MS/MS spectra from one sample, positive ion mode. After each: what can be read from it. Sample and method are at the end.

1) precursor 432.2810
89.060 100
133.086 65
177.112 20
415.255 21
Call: [M+NH4]+ of C18H38O10, probably Nonaethylene glycol, OCCOCCOCCOCCOCCOCCOCCOCCOCCO. Class: Organooxygen compounds. Confidence 0.88. RT = 2.1 min.
Possible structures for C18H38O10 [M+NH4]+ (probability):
Nonaethylene glycol, OCCOCCOCCOCCOCCOCCOCCOCCOCCO, p=0.88
not listed, p=0.12
Annotated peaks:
89.060 C4H9O2+
133.086 C6H13O3+
177.112 C8H17O4+
415.255 C18H39O10+ loss of NH3

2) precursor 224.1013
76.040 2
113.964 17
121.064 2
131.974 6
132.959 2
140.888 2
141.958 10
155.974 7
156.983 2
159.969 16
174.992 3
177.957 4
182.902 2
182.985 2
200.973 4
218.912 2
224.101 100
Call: Reads as inorganic or metal-containing ion. Confidence 0.80. RT = 2.0 min

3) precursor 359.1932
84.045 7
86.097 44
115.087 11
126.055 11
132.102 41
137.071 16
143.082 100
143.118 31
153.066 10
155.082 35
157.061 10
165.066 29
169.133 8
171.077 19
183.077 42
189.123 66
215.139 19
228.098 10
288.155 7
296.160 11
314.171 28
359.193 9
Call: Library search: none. Ranked ion formulas (unconfirmed): C15H27N4O6+, score 0.80. The first would be C15H26N4O6 as [M+H]+. Assuming C15H27N4O6+: fragments: 314.171 C14H24N3O5+, 296.160 C14H22N3O4+, 288.155 C12H22N3O5+, 228.098 C9H14N3O4+, 215.139 C10H19N2O3+, 189.123 C8H17N2O3+, 183.077 C8H11N2O3+, 171.077 C7H11N2O3+, 169.133 C9H17N2O+, 165.066 C8H9N2O2+, 157.061 C6H9N2O3+, 155.082 C7H11N2O2+, 153.066 C7H9N2O2+, 143.118 C7H15N2O+, 143.082 C6H11N2O2+, 137.071 C7H9N2O+, 132.102 C6H14NO2+, 126.055 C6H8NO2+, 115.087 C5H11N2O+, 86.097 C5H12N+, 84.045 C4H6NO+. Precursor loses CH3NO to 314.171. RT = 2.0 min

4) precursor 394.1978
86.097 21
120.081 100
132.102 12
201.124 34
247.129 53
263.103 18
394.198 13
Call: C19H28N3O6+; most likely C19H27N3O6 as [M+H]+. No structure assigned. Class: Polypeptides. Confidence 0.97. RT = 2.3 min.
Possible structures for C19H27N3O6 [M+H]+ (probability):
Phe-Asp-Ile, CCC(C)C(NC(=O)C(CC(=O)O)NC(=O)C(N)Cc1ccccc1)C(=O)O, p=0.19
Phe-Asp-Leu, CC(C)CC(NC(=O)C(CC(=O)O)NC(=O)C(N)Cc1ccccc1)C(=O)O, p=0.13
not listed, p=0.68
Annotated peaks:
86.097 C5H12N+
120.081 C8H10N+
132.102 C6H14NO2+
201.124 C9H17N2O3+
247.129 C10H19N2O5+
263.103 C13H15N2O4+
394.198 precursor

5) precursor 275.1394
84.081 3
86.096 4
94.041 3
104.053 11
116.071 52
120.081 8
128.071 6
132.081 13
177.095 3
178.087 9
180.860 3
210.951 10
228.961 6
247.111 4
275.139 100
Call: Tentatively O=C(O)C1CCCN1C(=O)C1CNc2ccccc2C1 (C15H18N2O3, [M+H]+). Class: Carboxylic acids and derivatives. Confidence 0.66. RT = 2.0 min.
Possible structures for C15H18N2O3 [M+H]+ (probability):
O=C(O)C1CCCN1C(=O)C1CNc2ccccc2C1, p=0.66
O=C(O)C1CCCN1C(=O)C1Cc2ccccc2CN1, p=0.06
not listed, p=0.28
Annotated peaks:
84.081 C5H10N+
86.096 C5H12N+
116.071 C5H10NO2+
120.081 C8H10N+
128.071 C6H10NO2+
132.081 C9H10N+
178.087 C10H12NO2+ loss of C5H7NO
275.139 precursor

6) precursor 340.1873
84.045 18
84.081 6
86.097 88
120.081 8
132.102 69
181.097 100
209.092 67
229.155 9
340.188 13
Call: C16H26N3O5+; most likely C16H25N3O5 as [M+H]+. No structure assigned. Confidence 0.73. RT = 2.0 min.
Possible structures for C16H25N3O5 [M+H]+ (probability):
CC(C)CC(NC(=O)C1CCCN1C(=O)C1CCC(=O)N1)C(=O)O (in silico), p=0.08
CCC(C)C(NC(=O)C1CCCN1C(=O)C1CCC(=O)N1)C(=O)O (in silico), p=0.06
not listed, p=0.86
Annotated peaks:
84.045 C4H6NO+
84.081 C5H10N+
86.097 C5H12N+
120.081 C8H10N+
132.102 C6H14NO2+
181.097 C9H13N2O2+
209.092 C10H13N2O3+
229.155 C11H21N2O3+
340.188 precursor

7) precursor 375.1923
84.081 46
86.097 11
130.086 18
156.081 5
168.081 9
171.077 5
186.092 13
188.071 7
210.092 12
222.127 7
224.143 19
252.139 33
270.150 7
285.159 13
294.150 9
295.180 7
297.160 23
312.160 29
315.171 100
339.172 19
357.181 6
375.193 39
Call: C20H27N2O5+; most likely C20H26N2O5 as [M+H]+. No structure assigned. Confidence 0.88. RT = 2.3 min.
Annotated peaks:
84.081 C5H10N+
86.097 C5H12N+
130.086 C6H12NO2+
156.081 C11H10N+
168.081 C12H10N+
171.077 C7H11N2O3+
186.092 C12H12NO+
188.071 C11H10NO2+
210.092 C14H12NO+
222.127 C16H16N+
224.143 C16H18N+
252.139 C17H18NO+
270.150 C17H20NO2+
285.159 C17H21N2O2+ loss of C3H6O3
294.150 C19H20NO2+ loss of CH7NO3
295.180 C19H23N2O+ loss of CH4O4
297.160 C18H21N2O2+ loss of C2H6O3
312.160 C19H22NO3+ loss of CH5NO2
315.171 C18H23N2O3+ loss of C2H4O2
339.172 C20H23N2O3+ loss of 2 H2O
357.181 C20H25N2O4+ loss of H2O
375.193 precursor

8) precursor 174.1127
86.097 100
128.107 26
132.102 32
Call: [M+H]+ of C8H15NO3; a weak lead is N-acetyl-l-leucine, CC(=O)NC(CC(C)C)C(=O)O or something close to it. Class: Carboxylic acids and derivatives. Confidence 0.63. RT = 2.1 min.
Possible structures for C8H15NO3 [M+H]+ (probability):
N-acetyl-l-leucine, CC(=O)NC(CC(C)C)C(=O)O, p=0.63
N-Acetyl-allo-isoleucine, CCC(C)C(NC(C)=O)C(=O)O, p=0.06
N-acetyl-d-norleucine, CCCCC(NC(C)=O)C(=O)O, p=0.06
not listed, p=0.25
Annotated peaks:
86.097 C5H12N+ loss of C3H4O3
128.107 C7H14NO+ loss of CH2O2
132.102 C6H14NO2+ loss of C2H2O

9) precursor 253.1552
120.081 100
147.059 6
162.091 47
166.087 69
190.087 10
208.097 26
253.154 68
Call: [M+NH4]+ of C13H17NO3, probably Phe-C4:0, CCCC(=O)NC(Cc1ccccc1)C(=O)O. Confidence 0.75. RT = 2.3 min.
Possible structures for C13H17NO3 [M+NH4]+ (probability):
Phe-C4:0, CCCC(=O)NC(Cc1ccccc1)C(=O)O, p=0.75
not listed, p=0.25
Annotated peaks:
120.081 C8H10N+ phenylalanine immonium
162.091 C10H12NO+ loss of C3H9NO2
166.087 C9H12NO2+ loss of C4H9NO
190.087 C11H12NO2+ loss of C2H9NO
208.097 C11H14NO3+ loss of C2H7N
253.154 precursor

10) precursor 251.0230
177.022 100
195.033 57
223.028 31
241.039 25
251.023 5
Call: Reads as calcium adduct ion (CaC10H11O5+). Confidence 0.95. RT = 2.2 min

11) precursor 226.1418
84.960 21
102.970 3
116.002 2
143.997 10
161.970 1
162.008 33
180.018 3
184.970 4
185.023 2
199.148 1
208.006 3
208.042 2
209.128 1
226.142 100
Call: Composition C10H21NNaO3+; not identified further. This ion alone may not settle the call. RT = 1.9 min

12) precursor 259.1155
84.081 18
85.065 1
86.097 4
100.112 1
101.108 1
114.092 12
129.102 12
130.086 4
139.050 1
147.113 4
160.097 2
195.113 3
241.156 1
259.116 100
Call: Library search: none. Ranked ion formulas (unconfirmed): C8H15N6O4+, score 0.09. Low-mass fragments fit 147.113 C6H15N2O2+, 139.050 C6H7N2O2+, 130.086 C6H12NO2+, 114.092 C6H12NO+, 101.108 C5H13N2+, 100.112 C6H14N+, 86.097 C5H12N+, 85.065 C5H9O+, 84.081 C5H10N+. Often a marker: 86.097 (leucine or isoleucine immonium), 84.081 (lysine or pipecolate immonium); isomers are possible. RT = 1.8 min

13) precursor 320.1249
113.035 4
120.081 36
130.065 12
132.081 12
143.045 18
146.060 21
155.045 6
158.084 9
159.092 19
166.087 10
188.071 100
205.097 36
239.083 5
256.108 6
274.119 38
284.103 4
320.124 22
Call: [M+H]+ of C15H17N3O5; a weak lead is NC(CC(=O)NC(Cc1c[nH]c2ccccc12)C(=O)O)C(=O)O or something close to it. Class: Carboxylic acids and derivatives. Confidence 0.52. RT = 1.8 min.
Possible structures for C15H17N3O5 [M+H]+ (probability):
NC(CC(=O)NC(Cc1c[nH]c2ccccc12)C(=O)O)C(=O)O, p=0.40
aspartyltryptophan, NC(CC(=O)O)C(=O)NC(Cc1c[nH]c2ccccc12)C(=O)O, p=0.21
not listed, p=0.39
Annotated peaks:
113.035 C4H5N2O2+
120.081 C8H10N+
130.065 C9H8N+
132.081 C9H10N+
143.045 C5H7N2O3+
146.060 C9H8NO+
155.045 C6H7N2O3+
159.092 C10H11N2+
166.087 C9H12NO2+
188.071 C11H10NO2+
205.097 C11H13N2O2+
239.083 C14H11N2O2+ loss of CH7NO3
256.108 C14H14N3O2+ loss of CH2O2 + H2O
274.119 C14H16N3O3+ loss of CH2O2
284.103 C15H14N3O3+ loss of 2 H2O
320.124 precursor

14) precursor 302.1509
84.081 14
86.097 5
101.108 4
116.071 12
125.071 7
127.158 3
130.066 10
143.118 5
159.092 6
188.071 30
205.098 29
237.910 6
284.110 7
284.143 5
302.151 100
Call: [M+H]+ of C16H19N3O3; a weak lead is prolyltryptophan, O=C(O)C(Cc1c[nH]c2ccccc12)NC(=O)C1CCCN1 or something close to it. Class: Carboxylic acids and derivatives. Confidence 0.65. RT = 1.9 min.
Possible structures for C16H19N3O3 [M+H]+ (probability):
prolyltryptophan, O=C(O)C(Cc1c[nH]c2ccccc12)NC(=O)C1CCCN1, p=0.65
not listed, p=0.35
Annotated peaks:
84.081 C5H10N+
86.097 C5H12N+
101.108 C5H13N2+
116.071 C5H10NO2+
125.071 C6H9N2O+
130.066 C9H8N+
143.118 C7H15N2O+
159.092 C10H11N2+
188.071 C11H10NO2+
205.098 C11H13N2O2+ loss of C5H7NO
302.151 precursor

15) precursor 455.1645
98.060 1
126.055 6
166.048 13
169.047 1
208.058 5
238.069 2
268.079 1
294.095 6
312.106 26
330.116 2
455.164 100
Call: Best ion formula, uncertain: C18H28N2NaO10+. Confidence 0.66. RT = 1.9 min.
Possible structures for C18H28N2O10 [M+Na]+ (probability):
O=C(CN1CCCC1=O)OCC(O)C(O)C(O)C(O)COC(=O)CN1CCCC1=O (in silico), p=0.13
not listed, p=0.87
Annotated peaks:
98.060 C5H8NO+
126.055 C6H8NO2+
166.048 C6H9NNaO3+
169.047 C6H10NaO4+
208.058 C8H11NNaO4+
238.069 C9H13NNaO5+
268.079 C10H15NNaO6+
294.095 C12H17NNaO6+
312.106 C12H19NNaO7+
330.116 C12H21NNaO8+
455.164 precursor

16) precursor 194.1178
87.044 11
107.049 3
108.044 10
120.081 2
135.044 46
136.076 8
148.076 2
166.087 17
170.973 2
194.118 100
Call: C11H16NO2+; most likely C11H15NO2 as [M+H]+. No structure assigned. Confidence 0.82. RT = 1.9 min.
Possible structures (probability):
isoproterenol, CC(C)NCC(O)c1ccc(O)c(O)c1 as [M+H-H2O]+, p=0.05
2-phenyl-2-(propylamino)acetic acid, CCCNC(C(=O)O)c1ccccc1 as [M+H]+, p=0.05
2-phenyl-2-(propan-2-ylamino)acetic acid, CC(C)NC(C(=O)O)c1ccccc1 as [M+H]+, p=0.03
not listed, p=0.87
Annotated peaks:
87.044 C4H7O2+
107.049 C7H7O+ loss of C4H9NO
108.044 C6H6NO+ loss of C5H10O
120.081 C8H10N+ loss of C3H6O2
135.044 C8H7O2+ loss of C3H9N
136.076 C8H10NO+ loss of C3H6O
148.076 C9H10NO+ loss of C2H6O
166.087 C9H12NO2+ loss of C2H4
194.118 precursor

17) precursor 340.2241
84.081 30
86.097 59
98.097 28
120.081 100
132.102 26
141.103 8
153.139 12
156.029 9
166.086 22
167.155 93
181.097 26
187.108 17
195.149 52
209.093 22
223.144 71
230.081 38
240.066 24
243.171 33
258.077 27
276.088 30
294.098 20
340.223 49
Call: C17H30N3O4+; most likely C17H29N3O4 as [M+H]+. No structure assigned. Confidence 0.82. RT = 2.2 min.
Annotated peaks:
84.081 C5H10N+
86.097 C5H12N+
98.097 C6H12N+
120.081 C8H10N+
132.102 C6H14NO2+
141.103 C7H13N2O+
153.139 C9H17N2+
156.029 C6H6NO4+
166.086 C9H12NO2+
167.155 C10H19N2+
181.097 C9H13N2O2+
187.108 C8H15N2O3+
195.149 C11H19N2O+
209.093 C10H13N2O3+
223.144 C12H19N2O2+
243.171 C12H23N2O3+ loss of C5H7NO
340.223 precursor

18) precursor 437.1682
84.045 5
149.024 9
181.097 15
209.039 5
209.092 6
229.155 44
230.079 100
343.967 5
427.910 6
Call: [2M+Na]+ of C11H13NO3, probably N-acetylphenylalanine, CC(=O)NC(Cc1ccccc1)C(=O)O. This ion alone may not settle the call. Confidence 0.72. RT = 2.3 min.
Annotated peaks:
84.045 C4H6NO+
149.024 C8H5O3+
181.097 C9H13N2O2+
209.092 C10H13N2O3+
229.155 C11H21N2O3+
230.079 C11H13NNaO3+

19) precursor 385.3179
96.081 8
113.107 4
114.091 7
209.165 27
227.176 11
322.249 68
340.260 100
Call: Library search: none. Ranked ion formulas (unconfirmed): C20H41N4O3+, score 0.69. The first would be C20H40N4O3 as [M+H]+. Assuming C20H41N4O3+: main product ions: 340.260 C18H34N3O3+, 322.249 C18H32N3O2+, 227.176 C12H23N2O2+, 209.165 C12H21N2O+, 114.091 C6H12NO+, 113.107 C6H13N2+, 96.081 C6H10N+. Precursor loses C2H7N to 340.260. RT = 2.0 min

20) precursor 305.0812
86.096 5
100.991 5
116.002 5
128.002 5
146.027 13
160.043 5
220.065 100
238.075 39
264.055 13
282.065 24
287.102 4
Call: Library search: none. No formula scored well. RT = 2.3 min

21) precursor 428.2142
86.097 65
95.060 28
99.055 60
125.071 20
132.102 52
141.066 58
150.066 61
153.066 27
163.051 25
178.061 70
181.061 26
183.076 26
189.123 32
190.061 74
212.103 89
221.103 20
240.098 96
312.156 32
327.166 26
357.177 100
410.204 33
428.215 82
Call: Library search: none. Ranked ion formulas (unconfirmed): C18H30N5O7+, score 0.47. Precursor loses H2O to 410.204. Low-mass fragments fit 141.066 C6H9N2O2+, 132.102 C6H14NO2+, 125.071 C6H9N2O+, 99.055 C4H7N2O+, 95.060 C5H7N2+, 86.097 C5H12N+. Often a marker: 86.097 (leucine or isoleucine immonium); isomers are possible. RT = 2.1 min

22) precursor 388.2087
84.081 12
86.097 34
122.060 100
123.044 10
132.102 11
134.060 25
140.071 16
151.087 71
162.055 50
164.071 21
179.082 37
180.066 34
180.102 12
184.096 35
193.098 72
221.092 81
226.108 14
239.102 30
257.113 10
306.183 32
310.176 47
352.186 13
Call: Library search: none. Ranked ion formulas (unconfirmed): C17H30N3O7+, score 0.34. Low-mass fragments fit 151.087 C8H11N2O+, 140.071 C7H10NO2+, 132.102 C6H14NO2+, 123.044 C7H7O2+, 86.097 C5H12N+, 84.081 C5H10N+. Often a marker: 86.097 (leucine or isoleucine immonium); isomers are possible. RT = 2.1 min

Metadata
Sample origin: Bacillus subtilis
Instrument: Q Exactive
Study design: Bacillus subtilis variants recovered before (pre-ST) and after (post-ST) coculture with the soil fungus Setophoma terrestris were profiled by LC-MS/MS. The study asks how the metabolome changed, notably lipopeptides, and what drives the gain of antifungal activity. Many runs here (Bsub4_N) are bioactivity-guided fractions.
Data set: Bacillus-Fungus interaction IV
